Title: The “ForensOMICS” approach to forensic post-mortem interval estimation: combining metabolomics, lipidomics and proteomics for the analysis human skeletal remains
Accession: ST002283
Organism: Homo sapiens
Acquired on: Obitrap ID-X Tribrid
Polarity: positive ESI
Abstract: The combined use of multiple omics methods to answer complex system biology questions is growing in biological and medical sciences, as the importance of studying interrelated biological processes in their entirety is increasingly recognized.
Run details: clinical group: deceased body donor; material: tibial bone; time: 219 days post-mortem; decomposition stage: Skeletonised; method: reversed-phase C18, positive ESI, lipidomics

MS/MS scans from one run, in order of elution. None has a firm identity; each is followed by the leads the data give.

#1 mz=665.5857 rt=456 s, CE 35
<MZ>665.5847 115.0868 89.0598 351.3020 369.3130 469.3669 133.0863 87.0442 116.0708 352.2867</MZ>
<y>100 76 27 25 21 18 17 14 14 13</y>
<ann>"precursor" "C5H11N2O+" "" "C21H39N2O2+" "" "" "" "C4H7O2+" "C5H10NO2+" "C24H36N2+•"</ann>
Best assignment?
Tentative composition C40H77N2O5+. This spectrum alone may not be enough to confirm it.
Chance of each structure for C40H76N2O5 [M+H]+: 12% CCCCCCCCCCCCCC(CC(=O)NC(CCCN)C(=O)O)OC(=O)CCCCCCCCCC1CC1CCCCCC; 6% CCCCCCCCCC=CCCCCCCCC(=O)OC(CCCCCCCC)CCCCCCC(=O)NC(CCCN)C(=O)O; 82% something else

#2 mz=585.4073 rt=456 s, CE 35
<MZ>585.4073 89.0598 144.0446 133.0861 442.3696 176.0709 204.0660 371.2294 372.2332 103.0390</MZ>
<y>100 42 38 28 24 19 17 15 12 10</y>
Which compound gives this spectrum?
By mass alone: 103.0390 C4H7O3+, 89.0598 C4H9O2+. No confident formula. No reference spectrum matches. The spectrum may be mixed.

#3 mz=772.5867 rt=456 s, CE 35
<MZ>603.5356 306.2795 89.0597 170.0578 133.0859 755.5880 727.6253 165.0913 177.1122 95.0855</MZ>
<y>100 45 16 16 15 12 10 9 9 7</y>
<ann>"C39H71O4+ (C4H12NO4P lost)" "C20H36NO+" "" "C4H13NO4P+" "" "" "" "C10H13O2+" "" "C7H11+"</ann>
Best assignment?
[M+H]+ of C43H82NO8P; a weak lead is PE-NMe2(20:1(11Z)/16:1(9Z)), CCCCCCC=CCCCCCCCC(=O)OC(COC(=O)CCCCCCCCCC=CCCCCCCCC)COP(=O)(O)OCCN(C)C or something close to it. Class: Glycerophospholipids. The spectrum may be mixed.

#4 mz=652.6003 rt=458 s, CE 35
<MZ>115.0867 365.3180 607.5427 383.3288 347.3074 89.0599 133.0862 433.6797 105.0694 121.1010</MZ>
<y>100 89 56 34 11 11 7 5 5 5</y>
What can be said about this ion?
Losses from the precursor: C2H7N to 607.5427. By mass alone: 115.0867 C5H11N2O+, 89.0599 C4H9O2+. No confident formula. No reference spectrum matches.

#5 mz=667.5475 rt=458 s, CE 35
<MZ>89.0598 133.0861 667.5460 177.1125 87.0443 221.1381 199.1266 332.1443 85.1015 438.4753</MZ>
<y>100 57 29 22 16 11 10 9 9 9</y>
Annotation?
By mass alone: 89.0598 C4H9O2+, 87.0443 C4H7O2+, 85.1015 C6H13+. Formula candidates: C35H75N2O9+ (score 0.08, explains 71%). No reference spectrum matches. The spectrum may be mixed.

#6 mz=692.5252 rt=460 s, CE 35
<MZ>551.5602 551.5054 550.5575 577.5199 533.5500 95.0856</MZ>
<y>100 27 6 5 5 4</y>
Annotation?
Composition C37H75NO8P+; not identified further. The spectrum may be mixed.

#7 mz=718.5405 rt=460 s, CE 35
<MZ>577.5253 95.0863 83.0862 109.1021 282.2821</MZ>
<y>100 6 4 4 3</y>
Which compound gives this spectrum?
Composition C39H77NO8P+; not identified further. This scan alone may not settle the call.

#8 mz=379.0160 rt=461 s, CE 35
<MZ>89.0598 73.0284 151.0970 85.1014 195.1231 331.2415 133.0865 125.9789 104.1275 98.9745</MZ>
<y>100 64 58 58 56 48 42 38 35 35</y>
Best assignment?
Reads as inorganic or metal-containing ion. This scan alone may not settle the call.

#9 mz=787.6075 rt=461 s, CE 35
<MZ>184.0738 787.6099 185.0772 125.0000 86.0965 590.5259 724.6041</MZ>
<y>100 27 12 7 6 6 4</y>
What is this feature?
Composition C44H85NO8P+; not identified further. Class: Glycerophospholipids. What was isolated is the M+1 isotope of that ion.

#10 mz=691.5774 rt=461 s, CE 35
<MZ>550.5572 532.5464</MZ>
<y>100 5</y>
<ann>"C36H72NO2+ (C2H8NO4P lost)" "C36H70NO+ (C2H10NO5P lost)"</ann>
Identity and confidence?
A weak lead: PE-Cer 36:0;O2, C38H79N2O6P, [M+H]+.

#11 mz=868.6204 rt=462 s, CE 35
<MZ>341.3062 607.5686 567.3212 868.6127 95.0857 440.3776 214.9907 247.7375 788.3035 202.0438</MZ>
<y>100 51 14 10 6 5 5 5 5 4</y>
<ann>"C21H41O3+" "" "C27H51O10S+" "precursor" "C7H11+" "" "" "" "" ""</ann>
Which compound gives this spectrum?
Tentative composition C45H90NO12S+.

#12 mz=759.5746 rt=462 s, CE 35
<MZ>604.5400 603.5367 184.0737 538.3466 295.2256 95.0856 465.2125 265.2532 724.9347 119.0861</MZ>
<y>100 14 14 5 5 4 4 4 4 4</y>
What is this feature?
Composition C42H81NO8P+; not identified further. What was isolated is the M+1 isotope of that ion.

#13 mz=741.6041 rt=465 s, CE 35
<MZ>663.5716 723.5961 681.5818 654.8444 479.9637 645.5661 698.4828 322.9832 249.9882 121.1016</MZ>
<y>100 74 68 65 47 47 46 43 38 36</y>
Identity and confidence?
Composition C47H81O6+; not identified further.

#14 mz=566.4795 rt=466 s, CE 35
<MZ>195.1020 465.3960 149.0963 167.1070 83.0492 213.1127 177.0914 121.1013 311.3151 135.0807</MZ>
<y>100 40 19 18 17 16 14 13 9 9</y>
<ann>"C11H15O3+" "C32H51NO+•" "C10H13O+" "C10H15O2+" "C5H7O+" "C11H17O4+" "C11H13O2+" "C9H13+" "" "C9H11O+"</ann>
Identity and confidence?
Tentative composition C34H64NO5+.

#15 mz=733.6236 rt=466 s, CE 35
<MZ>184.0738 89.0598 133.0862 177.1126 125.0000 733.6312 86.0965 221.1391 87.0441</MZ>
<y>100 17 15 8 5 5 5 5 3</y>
<ann>"C5H15NO4P+" "" "" "" "C2H6O4P+" "precursor" "C5H12N+" "" ""</ann>
Annotation?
Likely formula C41H85N2O6P ([M+H]+, ion C41H86N2O6P+). The spectrum may be mixed.

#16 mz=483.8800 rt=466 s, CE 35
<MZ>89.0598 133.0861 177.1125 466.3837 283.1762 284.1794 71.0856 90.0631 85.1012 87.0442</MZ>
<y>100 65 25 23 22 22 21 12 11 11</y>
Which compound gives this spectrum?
By mass alone: 89.0598 C4H9O2+, 87.0442 C4H7O2+, 85.1012 C6H13+, 71.0856 C5H11+. No confident formula. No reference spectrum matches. The spectrum may be mixed.

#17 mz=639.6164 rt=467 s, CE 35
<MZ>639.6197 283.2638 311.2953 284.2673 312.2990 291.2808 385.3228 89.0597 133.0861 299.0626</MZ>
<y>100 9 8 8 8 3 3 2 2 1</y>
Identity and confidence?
By mass alone: 89.0597 C4H9O2+. No confident formula. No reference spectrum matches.

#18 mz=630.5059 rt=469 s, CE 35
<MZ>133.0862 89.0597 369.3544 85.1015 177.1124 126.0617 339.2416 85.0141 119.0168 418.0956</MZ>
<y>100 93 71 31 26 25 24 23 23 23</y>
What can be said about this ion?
By mass alone: 89.0597 C4H9O2+, 85.1015 C6H13+. No confident formula. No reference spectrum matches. The spectrum may be mixed.

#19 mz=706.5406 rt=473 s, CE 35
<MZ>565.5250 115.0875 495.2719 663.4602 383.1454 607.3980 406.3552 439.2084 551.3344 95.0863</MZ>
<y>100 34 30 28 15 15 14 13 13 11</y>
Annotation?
Composition C38H77NO8P+; not identified further. The spectrum may be mixed.

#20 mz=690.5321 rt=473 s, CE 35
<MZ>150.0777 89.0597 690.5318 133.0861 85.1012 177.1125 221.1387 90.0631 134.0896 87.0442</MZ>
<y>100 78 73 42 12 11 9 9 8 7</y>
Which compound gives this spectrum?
By mass alone: 150.0777 C6H8N5+, 89.0597 C4H9O2+, 87.0442 C4H7O2+, 85.1012 C6H13+. No confident formula. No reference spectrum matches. The spectrum may be mixed.

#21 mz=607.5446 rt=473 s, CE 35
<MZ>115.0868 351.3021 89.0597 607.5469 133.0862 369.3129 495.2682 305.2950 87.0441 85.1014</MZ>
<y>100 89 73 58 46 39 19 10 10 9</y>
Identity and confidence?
By mass alone: 115.0868 C5H11N2O+, 89.0597 C4H9O2+, 87.0441 C4H7O2+, 85.1014 C6H13+. No confident formula. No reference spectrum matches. The spectrum may be mixed.

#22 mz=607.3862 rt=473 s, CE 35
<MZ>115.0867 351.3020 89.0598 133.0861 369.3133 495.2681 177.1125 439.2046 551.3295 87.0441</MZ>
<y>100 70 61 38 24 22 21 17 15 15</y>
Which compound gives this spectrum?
By mass alone: 115.0867 C5H11N2O+, 89.0598 C4H9O2+, 87.0441 C4H7O2+. No confident formula. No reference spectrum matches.

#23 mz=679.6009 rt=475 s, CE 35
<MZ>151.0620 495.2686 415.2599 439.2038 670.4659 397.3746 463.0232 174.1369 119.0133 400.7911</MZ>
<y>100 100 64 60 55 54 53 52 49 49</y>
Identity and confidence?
Composition C41H79N2O5+; not identified further. This scan alone may not settle the call. Some main peaks are unassigned, so the spectrum may be mixed.

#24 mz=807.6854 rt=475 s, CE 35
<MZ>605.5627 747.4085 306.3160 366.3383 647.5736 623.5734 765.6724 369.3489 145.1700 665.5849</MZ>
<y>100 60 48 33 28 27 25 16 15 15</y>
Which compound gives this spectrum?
Losses from the precursor: C2H2O to 765.6724. By mass alone: 145.1700 C8H21N2+. No confident formula. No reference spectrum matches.

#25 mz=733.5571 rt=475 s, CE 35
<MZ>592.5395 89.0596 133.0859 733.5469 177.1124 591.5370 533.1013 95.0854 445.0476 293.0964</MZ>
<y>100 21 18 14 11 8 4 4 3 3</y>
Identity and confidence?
By mass alone: 89.0596 C4H9O2+. No confident formula. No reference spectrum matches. The spectrum may be mixed.

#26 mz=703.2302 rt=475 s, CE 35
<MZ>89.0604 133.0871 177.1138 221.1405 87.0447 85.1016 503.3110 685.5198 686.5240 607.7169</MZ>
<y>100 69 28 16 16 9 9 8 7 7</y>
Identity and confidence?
By mass alone: 85.1016 C6H13+. No confident formula. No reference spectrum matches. The spectrum may be mixed.

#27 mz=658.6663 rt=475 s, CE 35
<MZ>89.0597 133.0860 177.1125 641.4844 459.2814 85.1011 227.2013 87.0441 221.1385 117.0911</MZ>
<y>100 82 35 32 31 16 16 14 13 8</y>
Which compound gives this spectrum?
By mass alone: 117.0911 C6H13O2+, 89.0597 C4H9O2+, 87.0441 C4H7O2+, 85.1011 C6H13+. No confident formula. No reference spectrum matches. The spectrum may be mixed.

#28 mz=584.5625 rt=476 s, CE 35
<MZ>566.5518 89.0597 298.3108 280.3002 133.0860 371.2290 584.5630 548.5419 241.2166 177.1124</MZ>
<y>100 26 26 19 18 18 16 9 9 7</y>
<ann>"C36H72NO3+ (H2O lost)" "" "C19H40NO+" "C19H38N+" "" "" "precursor" "C36H70NO2+ (2 H2O lost)" "C15H29O2+" ""</ann>
Annotation?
A weak lead: Cer 36:0;O3, C36H73NO4, [M+H]+.

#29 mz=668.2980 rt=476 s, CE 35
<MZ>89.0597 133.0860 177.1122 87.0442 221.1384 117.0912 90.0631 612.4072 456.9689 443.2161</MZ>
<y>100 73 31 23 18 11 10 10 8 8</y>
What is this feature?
By mass alone: 117.0912 C6H13O2+, 89.0597 C4H9O2+, 87.0442 C4H7O2+. No confident formula. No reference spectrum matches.

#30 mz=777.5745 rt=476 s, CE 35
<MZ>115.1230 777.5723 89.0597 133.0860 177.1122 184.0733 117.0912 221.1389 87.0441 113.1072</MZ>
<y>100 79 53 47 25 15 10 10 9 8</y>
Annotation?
By mass alone: 117.0912 C6H13O2+, 115.1230 C6H15N2+, 113.1072 C6H13N2+, 89.0597 C4H9O2+, 87.0441 C4H7O2+. No confident formula. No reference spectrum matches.
